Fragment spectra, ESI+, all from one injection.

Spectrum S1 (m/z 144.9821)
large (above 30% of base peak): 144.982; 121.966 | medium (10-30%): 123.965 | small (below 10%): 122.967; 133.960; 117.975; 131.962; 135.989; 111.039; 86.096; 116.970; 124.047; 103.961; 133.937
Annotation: Reads as inorganic or metal-containing ion. RT = 835 s

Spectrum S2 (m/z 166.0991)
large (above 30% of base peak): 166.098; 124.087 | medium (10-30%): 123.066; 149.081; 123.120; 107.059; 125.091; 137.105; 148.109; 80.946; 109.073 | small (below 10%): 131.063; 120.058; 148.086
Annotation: Ion formula probably C8H12N3O+. A better scan would help confirm this. RT = 835 s

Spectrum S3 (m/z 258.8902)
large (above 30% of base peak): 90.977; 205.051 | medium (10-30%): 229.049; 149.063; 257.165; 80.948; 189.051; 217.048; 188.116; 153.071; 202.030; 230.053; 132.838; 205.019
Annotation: Reads as salt cluster ion (CH5O4Cl2Na3K+). A better scan would help confirm this. RT = 841 s

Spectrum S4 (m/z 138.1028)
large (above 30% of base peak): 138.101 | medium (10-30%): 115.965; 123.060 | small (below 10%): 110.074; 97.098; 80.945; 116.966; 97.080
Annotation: Ion formula probably C7H12N3+. A better scan would help confirm this. RT = 842 s

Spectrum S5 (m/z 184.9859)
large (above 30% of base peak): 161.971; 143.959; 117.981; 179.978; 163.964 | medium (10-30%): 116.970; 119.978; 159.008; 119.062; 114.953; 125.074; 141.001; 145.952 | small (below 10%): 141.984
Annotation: Reads as inorganic or metal-containing ion. RT = 847 s

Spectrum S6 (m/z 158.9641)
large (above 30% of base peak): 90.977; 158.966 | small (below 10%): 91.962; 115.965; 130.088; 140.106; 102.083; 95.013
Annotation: Reads as salt cluster ion (C2H2O4Na3+). A better scan would help confirm this. RT = 848 s

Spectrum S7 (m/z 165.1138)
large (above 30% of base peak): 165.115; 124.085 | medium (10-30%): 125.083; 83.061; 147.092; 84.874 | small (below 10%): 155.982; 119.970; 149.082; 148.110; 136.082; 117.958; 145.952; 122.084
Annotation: Ion formula probably C8H13N4+. RT = 849 s

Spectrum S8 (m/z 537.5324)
large (above 30% of base peak): 282.281 [C18H36NO+]; 537.535 [C34H69N2O2+ (precursor)] | medium (10-30%): 283.285; 299.307 [C18H39N2O+]; 281.298 | small (below 10%): 300.308; 282.233; 82.949; 281.183; 284.275; 255.261; 489.798; 507.821; 504.356
Annotation: [M+H]+ of C34H68N2O2; a weak lead is N-[2-(hexadecanoylamino)ethyl]hexadecanamide, CCCCCCCCCCCCCCCC(=O)NCCNC(=O)CCCCCCCCCCCCCCC or something close to it. Class: Fatty Acyls. RT = 853 s.
Possible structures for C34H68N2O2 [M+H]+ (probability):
N-[2-(hexadecanoylamino)ethyl]hexadecanamide, CCCCCCCCCCCCCCCC(=O)NCCNC(=O)CCCCCCCCCCCCCCC, p=0.68
not listed, p=0.32

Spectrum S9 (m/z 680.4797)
large (above 30% of base peak): 663.454 [C42H64O4P+ loss of NH3]; 664.455; 495.270 [C30H40O4P+] | medium (10-30%): 439.204 [C26H32O4P+]; 551.330 [C34H48O4P+]; 607.390 [C38H56O4P+ loss of C4H11N]; 665.469; 552.333 | small (below 10%): 327.079; 251.052; 608.389 [C37H55NO4P+ loss of C5H12]; 383.146; 553.333; 347.036
Annotation: [M+NH4]+ of C42H63O4P, probably Tris(2,4-di-tert-butylphenyl)phosphate, CC(C)(C)c1ccc(OP(=O)(Oc2ccc(C(C)(C)C)cc2C(C)(C)C)Oc2ccc(C(C)(C)C)cc2C(C)(C)C)c(C(C)(C)C)c1. Class: Organic phosphoric acids and derivatives. RT = 861 s.
Possible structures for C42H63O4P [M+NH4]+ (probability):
Tris(2,4-di-tert-butylphenyl)phosphate, CC(C)(C)c1ccc(OP(=O)(Oc2ccc(C(C)(C)C)cc2C(C)(C)C)Oc2ccc(C(C)(C)C)cc2C(C)(C)C)c(C(C)(C)C)c1, p=0.75
not listed, p=0.25

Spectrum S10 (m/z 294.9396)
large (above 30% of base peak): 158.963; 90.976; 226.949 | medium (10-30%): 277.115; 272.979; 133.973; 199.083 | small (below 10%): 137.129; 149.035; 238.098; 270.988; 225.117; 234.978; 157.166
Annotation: Reads as salt cluster ion (C4O4F6Na3+). RT = 862 s

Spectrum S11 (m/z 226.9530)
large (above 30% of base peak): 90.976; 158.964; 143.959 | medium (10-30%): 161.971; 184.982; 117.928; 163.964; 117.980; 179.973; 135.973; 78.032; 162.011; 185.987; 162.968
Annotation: Reads as inorganic or metal-containing ion. RT = 863 s

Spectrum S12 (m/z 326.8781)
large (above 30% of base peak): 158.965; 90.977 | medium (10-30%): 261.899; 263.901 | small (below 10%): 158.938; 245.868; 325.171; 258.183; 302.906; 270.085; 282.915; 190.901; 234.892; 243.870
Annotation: Reads as inorganic or metal-containing ion. A better scan would help confirm this. RT = 864 s

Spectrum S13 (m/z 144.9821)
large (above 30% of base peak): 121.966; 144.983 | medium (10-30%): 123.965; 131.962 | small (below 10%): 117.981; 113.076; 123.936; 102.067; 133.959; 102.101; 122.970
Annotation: Reads as inorganic or metal-containing ion. RT = 867 s

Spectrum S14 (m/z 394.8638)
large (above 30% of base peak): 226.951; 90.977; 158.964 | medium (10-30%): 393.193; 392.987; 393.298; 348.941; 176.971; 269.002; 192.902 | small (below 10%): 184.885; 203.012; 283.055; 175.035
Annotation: Reads as inorganic or metal-containing ion. RT = 867 s

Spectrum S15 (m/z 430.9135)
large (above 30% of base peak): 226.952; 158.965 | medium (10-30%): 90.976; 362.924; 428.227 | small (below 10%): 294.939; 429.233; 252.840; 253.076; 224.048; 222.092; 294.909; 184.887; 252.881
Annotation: Reads as inorganic or metal-containing ion. RT = 872 s

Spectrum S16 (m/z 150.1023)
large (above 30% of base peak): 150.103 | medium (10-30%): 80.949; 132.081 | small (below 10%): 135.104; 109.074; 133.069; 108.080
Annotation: Ion formula probably C8H12N3+. A better scan would help confirm this. RT = 873 s

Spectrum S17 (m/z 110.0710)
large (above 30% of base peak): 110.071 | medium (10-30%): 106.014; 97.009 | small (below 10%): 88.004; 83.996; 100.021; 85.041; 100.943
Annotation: Ion formula C5H8N3+; adduct and structure open. A better scan would help confirm this. RT = 873 s

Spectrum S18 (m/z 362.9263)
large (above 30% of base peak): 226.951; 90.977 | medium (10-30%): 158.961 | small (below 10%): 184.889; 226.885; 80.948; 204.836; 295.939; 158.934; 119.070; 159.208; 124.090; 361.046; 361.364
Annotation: Reads as inorganic or metal-containing ion. RT = 874 s

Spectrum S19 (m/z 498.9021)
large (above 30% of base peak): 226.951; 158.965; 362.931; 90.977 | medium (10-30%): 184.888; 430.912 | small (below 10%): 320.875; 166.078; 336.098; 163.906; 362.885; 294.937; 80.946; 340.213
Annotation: Reads as inorganic or metal-containing ion. RT = 874 s

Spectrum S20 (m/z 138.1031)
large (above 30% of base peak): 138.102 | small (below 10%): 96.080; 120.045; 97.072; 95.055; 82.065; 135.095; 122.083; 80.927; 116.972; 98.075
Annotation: Ion formula probably C7H12N3+. A better scan would help confirm this. RT = 876 s

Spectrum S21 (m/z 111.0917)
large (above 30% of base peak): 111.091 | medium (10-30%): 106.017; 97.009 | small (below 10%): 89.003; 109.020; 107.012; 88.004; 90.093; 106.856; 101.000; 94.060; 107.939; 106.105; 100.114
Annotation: Ion formula probably C6H11N2+. A better scan would help confirm this. RT = 877 s

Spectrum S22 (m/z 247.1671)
large (above 30% of base peak): 124.087 [C6H10N3+] | medium (10-30%): 247.170; 148.086 [C8H10N3+ loss of C4H9N3]; 189.119 | small (below 10%): 125.092; 190.104; 123.109; 164.989; 165.110; 114.965; 107.966; 187.056; 206.136; 230.141
Annotation: Ion formula probably C12H19N6+. A better scan would help confirm this. RT = 877 s

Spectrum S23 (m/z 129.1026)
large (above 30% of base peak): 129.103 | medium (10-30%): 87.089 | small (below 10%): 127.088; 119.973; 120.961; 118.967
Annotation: Ion formula probably C6H13N2O+. RT = 877 s

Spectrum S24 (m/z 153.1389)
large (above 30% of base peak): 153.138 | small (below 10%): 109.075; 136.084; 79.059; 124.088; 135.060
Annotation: Ion formula probably C9H17N2+. RT = 877 s

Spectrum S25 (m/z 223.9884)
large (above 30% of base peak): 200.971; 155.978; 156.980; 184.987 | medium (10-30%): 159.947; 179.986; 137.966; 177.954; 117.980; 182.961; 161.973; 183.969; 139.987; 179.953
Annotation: Reads as inorganic or metal-containing ion. RT = 878 s

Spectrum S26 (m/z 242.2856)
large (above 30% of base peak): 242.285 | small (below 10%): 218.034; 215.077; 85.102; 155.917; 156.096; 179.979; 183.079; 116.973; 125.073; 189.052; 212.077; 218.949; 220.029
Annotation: Ion formula probably C16H36N+. A better scan would help confirm this. RT = 879 s

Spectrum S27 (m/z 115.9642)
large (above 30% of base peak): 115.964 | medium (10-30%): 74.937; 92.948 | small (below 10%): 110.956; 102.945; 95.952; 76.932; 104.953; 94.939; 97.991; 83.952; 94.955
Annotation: Reads as inorganic or metal-containing ion. RT = 880 s

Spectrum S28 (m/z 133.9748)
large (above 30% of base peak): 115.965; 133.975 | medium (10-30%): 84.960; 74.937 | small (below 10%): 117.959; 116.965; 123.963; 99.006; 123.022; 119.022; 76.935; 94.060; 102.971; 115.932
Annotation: Reads as inorganic or metal-containing ion. RT = 880 s

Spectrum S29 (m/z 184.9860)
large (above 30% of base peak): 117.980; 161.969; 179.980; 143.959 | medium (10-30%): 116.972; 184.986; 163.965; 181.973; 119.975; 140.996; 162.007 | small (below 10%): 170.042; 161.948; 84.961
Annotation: Reads as inorganic or metal-containing ion. RT = 881 s

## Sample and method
Species: Citrus sinensis
Acquired on: maXis 4G
Preparation in this study: Plant tissue extracted with ethanol; LC-MS on a Bruker maXis 4G QTOF, samples run in plates.
Genotype: rootstock: Sour Orange
Material: Budwood
Strain: Parson Brown
Hlb disease rating: 2
Health: Survivor
Study: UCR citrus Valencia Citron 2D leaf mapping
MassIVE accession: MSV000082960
